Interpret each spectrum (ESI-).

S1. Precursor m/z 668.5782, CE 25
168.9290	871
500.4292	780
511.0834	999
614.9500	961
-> The ion is C41H79ClNO3-. Another ion of the same compound would help confirm this. Some main peaks are unassigned, so the spectrum may be mixed. Retention time: 812 s.

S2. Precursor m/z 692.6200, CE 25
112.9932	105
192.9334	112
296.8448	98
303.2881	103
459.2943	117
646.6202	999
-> Likely inorganic or metal-containing ion. (p = 0.65). Retention time: 813 s.

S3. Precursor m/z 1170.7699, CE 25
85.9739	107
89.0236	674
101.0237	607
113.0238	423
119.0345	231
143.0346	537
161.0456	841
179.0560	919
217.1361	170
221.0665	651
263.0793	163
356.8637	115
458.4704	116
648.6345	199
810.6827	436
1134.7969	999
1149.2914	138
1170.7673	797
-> Best ion formula, uncertain: C60H113ClNO18-. Retention time: 815 s.

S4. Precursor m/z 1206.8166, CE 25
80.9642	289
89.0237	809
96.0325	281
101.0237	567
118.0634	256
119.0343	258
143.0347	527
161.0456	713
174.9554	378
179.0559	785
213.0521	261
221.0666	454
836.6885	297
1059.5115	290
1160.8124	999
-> The ion is C63H116NO20-. Retention time: 815 s.

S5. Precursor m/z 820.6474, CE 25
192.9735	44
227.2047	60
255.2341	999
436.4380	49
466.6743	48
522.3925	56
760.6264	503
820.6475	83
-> A weak lead: PC O-36:0, C44H90NO7P, [M+HCOO]-. (p = 0.62). Retention time: 816 s.
Peak assignments: 255.2341 = C16H31O2-; 760.6264 = C43H87NO7P- (C2H4O2 lost); 820.6475 = C45H91NO9P- (precursor)

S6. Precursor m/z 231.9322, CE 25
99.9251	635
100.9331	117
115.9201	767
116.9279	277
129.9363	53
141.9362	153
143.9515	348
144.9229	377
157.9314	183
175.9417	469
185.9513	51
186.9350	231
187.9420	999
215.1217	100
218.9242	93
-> Likely inorganic or metal-containing ion. (p = 0.80). Retention time: 816 s.

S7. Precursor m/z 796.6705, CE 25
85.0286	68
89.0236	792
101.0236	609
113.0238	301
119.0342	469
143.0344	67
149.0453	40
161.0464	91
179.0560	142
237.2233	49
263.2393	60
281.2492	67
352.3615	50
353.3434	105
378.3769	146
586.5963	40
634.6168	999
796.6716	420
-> The ion is C47H90NO8-. Another ion of the same compound would help confirm this. Retention time: 817 s.

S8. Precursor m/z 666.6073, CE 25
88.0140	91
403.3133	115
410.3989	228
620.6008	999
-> Best ion formula, uncertain: C41H80NO5-. (p = 0.89). Retention time: 818 s.
Peak assignments: 620.6008 = C40H78NO3- (CH2O2 lost)

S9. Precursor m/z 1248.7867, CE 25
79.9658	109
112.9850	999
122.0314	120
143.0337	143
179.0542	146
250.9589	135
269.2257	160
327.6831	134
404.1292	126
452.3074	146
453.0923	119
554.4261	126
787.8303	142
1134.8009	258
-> Best ion formula, uncertain: C62H115NNaO22-. Another ion of the same compound would help confirm this. (p = 0.80). Retention time: 819 s.
Peak assignments: 112.9850 = C2H2NaO4-; 143.0337 = C4H8NaO4-; 787.8303 = C54H107O2-

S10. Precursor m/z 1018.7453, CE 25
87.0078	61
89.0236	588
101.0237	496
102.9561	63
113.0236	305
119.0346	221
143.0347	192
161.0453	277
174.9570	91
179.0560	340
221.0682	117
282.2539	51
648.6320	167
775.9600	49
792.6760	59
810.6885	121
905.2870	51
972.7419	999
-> The ion is C55H104NO15-. Retention time: 819 s.

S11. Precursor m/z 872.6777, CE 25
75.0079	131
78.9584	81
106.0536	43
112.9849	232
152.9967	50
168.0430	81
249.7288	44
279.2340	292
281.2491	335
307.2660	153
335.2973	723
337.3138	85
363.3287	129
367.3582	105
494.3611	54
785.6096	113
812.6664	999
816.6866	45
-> The ion is C49H95NO9P-. Likely class: Glycerophospholipids. (p = 0.99). Retention time: 820 s.
Peak assignments: 78.9584 = O3P-; 152.9967 = C3H6O5P-; 168.0430 = C4H11NO4P-; 279.2340 = C18H31O2-; 281.2491 = C18H33O2-; 307.2660 = C20H35O2-; 335.2973 = C22H39O2-; 363.3287 = C24H43O2-; 367.3582 = C24H47O2-; 785.6096 = C45H86O8P- (C4H9NO lost); 816.6866 = C47H95NO7P- (C2O2 lost)

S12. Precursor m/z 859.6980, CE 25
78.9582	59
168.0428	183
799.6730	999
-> C48H96N2O8P-; most likely C47H95N2O6P as [M+HCOO]-. No structure assigned. (p = 0.90). Retention time: 820 s.
Peak assignments: 168.0428 = C4H11NO4P-; 799.6730 = C46H92N2O6P- (C2H4O2 lost)

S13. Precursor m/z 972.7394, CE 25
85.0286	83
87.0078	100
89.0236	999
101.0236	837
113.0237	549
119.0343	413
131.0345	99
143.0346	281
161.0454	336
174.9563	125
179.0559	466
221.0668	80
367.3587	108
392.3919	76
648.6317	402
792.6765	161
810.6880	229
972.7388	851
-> The ion is C54H102NO13-. Retention time: 820 s.

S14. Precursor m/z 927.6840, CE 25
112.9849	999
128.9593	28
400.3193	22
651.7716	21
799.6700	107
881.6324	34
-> Best ion formula, uncertain: C49H97N2NaO10P-. Another ion of the same compound would help confirm this. Retention time: 821 s.

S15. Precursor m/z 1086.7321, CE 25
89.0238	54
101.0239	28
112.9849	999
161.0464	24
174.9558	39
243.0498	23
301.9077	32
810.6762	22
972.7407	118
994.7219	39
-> The ion is C56H105NNaO17-. Another ion of the same compound would help confirm this. Retention time: 821 s.

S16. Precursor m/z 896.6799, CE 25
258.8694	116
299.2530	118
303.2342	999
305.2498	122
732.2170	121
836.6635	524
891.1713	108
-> The ion is C51H95NO9P-. Likely class: Glycerophospholipids. A better scan would help confirm this. (p = 0.96). Retention time: 822 s.
Peak assignments: 303.2342 = C20H31O2-; 305.2498 = C20H33O2-

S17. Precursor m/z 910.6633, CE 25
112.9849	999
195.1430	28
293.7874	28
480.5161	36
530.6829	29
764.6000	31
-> The ion is C49H91F3NO10-. Another ion of the same compound would help confirm this. Retention time: 824 s.

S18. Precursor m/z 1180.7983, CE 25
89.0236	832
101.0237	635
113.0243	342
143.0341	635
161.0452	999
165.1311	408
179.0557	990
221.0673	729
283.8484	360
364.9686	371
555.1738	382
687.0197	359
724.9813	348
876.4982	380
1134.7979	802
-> The ion is C61H114NO20-. A better scan would help confirm this. Retention time: 825 s.

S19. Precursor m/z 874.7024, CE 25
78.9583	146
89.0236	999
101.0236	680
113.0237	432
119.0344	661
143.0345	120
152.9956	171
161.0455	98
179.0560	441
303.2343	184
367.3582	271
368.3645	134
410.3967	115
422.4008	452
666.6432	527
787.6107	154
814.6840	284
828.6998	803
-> The ion is C49H96NO11-. Retention time: 825 s.

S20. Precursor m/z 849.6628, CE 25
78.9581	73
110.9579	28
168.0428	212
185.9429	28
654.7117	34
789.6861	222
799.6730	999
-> Best ion formula, uncertain: C47H95ClN2O6P-. Retention time: 826 s.

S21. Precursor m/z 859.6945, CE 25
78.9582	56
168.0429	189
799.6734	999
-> C48H96N2O8P-; most likely C47H95N2O6P as [M+HCOO]-. No structure assigned. (p = 0.90). Retention time: 826 s.
Peak assignments: 168.0429 = C4H11NO4P-; 799.6734 = C46H92N2O6P- (C2H4O2 lost)

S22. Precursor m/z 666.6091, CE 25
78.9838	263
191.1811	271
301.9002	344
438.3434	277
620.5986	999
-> Likely inorganic or metal-containing ion. (p = 0.65). Retention time: 827 s.

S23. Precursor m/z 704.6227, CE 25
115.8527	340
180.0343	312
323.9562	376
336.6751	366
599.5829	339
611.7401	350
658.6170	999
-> Best ion formula, uncertain: C44H82NO5-. A better scan would help confirm this. Some main peaks are unassigned, so the spectrum may be mixed. Retention time: 827 s.

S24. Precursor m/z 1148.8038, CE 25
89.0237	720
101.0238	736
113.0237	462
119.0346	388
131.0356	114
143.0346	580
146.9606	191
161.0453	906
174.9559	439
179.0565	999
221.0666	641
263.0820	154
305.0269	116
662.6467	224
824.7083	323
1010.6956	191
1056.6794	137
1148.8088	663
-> Best ion formula, uncertain: C61H114NO18-. Another ion of the same compound would help confirm this. (p = 0.72) The spectrum may be mixed. Retention time: 828 s.
Peak assignments: 101.0238 = C4H5O3-; 119.0346 = C4H7O4-; 131.0356 = C5H7O4-; 143.0346 = C6H7O4-; 161.0453 = C6H9O5-; 179.0565 = C6H11O6-; 221.0666 = C8H13O7-; 662.6467 = C43H84NO3-; 1148.8088 = C61H114NO18- (precursor)

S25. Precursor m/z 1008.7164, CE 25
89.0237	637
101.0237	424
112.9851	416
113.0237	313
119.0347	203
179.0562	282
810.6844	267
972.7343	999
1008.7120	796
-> Best ion formula, uncertain: C54H103ClNO13-. Retention time: 828 s.

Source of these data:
Organism or sample type: Homo sapiens
Mass spectrometer: ABI Sciex 6600 TripleTOF
Strain: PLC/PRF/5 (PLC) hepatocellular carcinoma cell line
Material: Cultured cells
Genotype: wild type
Sample: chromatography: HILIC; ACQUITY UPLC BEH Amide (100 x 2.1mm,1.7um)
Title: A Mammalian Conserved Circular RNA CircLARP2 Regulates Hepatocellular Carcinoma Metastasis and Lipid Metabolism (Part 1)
